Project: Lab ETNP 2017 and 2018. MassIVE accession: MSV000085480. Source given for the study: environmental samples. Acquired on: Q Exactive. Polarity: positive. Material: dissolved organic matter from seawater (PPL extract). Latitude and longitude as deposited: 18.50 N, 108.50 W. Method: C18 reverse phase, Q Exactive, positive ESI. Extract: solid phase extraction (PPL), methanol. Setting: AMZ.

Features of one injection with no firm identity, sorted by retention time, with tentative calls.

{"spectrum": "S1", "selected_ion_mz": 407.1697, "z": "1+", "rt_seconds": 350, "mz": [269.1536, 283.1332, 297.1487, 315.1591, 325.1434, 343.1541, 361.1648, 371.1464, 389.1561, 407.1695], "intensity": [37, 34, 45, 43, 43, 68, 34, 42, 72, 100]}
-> Ion C21H27O8+, likely [M+H]+ of C21H26O8; structure open.
Annotated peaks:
407.1695 C21H27O8+ precursor
361.1648 C20H25O6+ loss of CH2O2
343.1541 C20H23O5+ loss of CH2O2 + H2O
325.1434 C20H21O4+ loss of CH6O4
315.1591 C19H23O4+ loss of C2H4O4
297.1487 C19H21O3+
283.1332 C18H19O3+
269.1536 C18H21O2+

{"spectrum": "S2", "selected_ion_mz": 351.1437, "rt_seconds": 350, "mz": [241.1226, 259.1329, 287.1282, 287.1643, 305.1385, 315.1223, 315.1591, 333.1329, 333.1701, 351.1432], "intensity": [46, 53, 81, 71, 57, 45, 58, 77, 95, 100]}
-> Ion C18H23O7+, likely [M+H]+ of C18H22O7; structure open.
Annotated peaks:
351.1432 C18H23O7+ precursor
333.1329 C18H21O6+ loss of H2O
315.1223 C18H19O5+ loss of 2 H2O
305.1385 C17H21O5+ loss of CH2O2
287.1282 C17H19O4+ loss of CH2O2 + H2O
259.1329 C16H19O3+ loss of C2H4O4
241.1226 C16H17O2+

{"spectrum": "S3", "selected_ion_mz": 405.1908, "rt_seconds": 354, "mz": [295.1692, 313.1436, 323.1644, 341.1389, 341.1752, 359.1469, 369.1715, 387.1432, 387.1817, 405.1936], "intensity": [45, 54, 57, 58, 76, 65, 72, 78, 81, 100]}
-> Ion C22H29O7+, likely [M+H]+ of C22H28O7; structure open.
Annotated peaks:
405.1936 C22H29O7+ precursor
387.1817 C22H27O6+ loss of H2O
341.1752 C21H25O4+ loss of CH2O2 + H2O
341.1389 C20H21O5+ loss of C2H8O2
323.1644 C21H23O3+ loss of CH6O4
313.1436 C19H21O4+ loss of C3H8O3
295.1692 C20H23O2+

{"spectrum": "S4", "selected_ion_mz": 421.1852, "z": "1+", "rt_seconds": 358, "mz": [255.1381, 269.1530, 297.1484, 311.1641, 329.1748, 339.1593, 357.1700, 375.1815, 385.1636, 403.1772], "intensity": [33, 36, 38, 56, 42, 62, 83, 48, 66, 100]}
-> Losses from the precursor: 2 H2O to 385.1636, CH2O2 + H2O to 357.1700. No formula scored well. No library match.

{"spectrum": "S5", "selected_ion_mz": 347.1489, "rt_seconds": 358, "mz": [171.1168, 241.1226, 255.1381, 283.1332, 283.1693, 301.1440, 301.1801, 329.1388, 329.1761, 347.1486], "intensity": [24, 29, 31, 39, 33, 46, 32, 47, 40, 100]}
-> Ion C19H23O6+, likely [M+H]+ of C19H22O6; structure open.
Annotated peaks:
347.1486 C19H23O6+ precursor
329.1388 C19H21O5+ loss of H2O
301.1440 C18H21O4+ loss of CH2O2
283.1332 C18H19O3+ loss of CH2O2 + H2O
255.1381 C17H19O2+ loss of C2H4O4
241.1226 C16H17O2+
171.1168 C13H15+
Ranked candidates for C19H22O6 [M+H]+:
0.09 Gibberellic acid, C=C1CC23CC1(O)CCC2C12C=CC(O)C(C)(C(=O)O1)C2C3C(=O)O
0.06 Ponalactone A, CC(C)C1OC(=O)C=C2C1=CC1OC(=O)C3(C)C(O)C4OC4C2(C)C13
0.85 other

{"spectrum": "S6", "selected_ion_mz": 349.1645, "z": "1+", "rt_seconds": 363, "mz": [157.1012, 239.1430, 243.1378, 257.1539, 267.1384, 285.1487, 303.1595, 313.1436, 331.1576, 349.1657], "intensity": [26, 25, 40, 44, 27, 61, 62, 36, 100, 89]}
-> Ion C19H25O6+, likely [M+H]+ of C19H24O6; structure open.
Annotated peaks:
349.1657 C19H25O6+ precursor
313.1436 C19H21O4+ loss of 2 H2O
303.1595 C18H23O4+ loss of CH2O2
285.1487 C18H21O3+ loss of CH2O2 + H2O
267.1384 C18H19O2+ loss of CH6O4
257.1539 C17H21O2+ loss of C2H4O4
243.1378 C16H19O2+
239.1430 C17H19O+
157.1012 C12H13+

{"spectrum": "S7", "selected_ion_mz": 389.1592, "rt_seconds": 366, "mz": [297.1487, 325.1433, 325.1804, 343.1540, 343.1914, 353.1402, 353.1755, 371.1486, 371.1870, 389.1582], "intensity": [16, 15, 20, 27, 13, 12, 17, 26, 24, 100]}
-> Tentative composition C19H26NaO7+.

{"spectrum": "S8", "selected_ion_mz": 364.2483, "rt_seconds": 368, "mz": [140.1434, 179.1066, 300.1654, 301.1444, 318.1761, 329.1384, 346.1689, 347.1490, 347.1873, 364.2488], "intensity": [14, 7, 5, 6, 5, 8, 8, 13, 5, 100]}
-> Tentative composition C21H34NO4+.
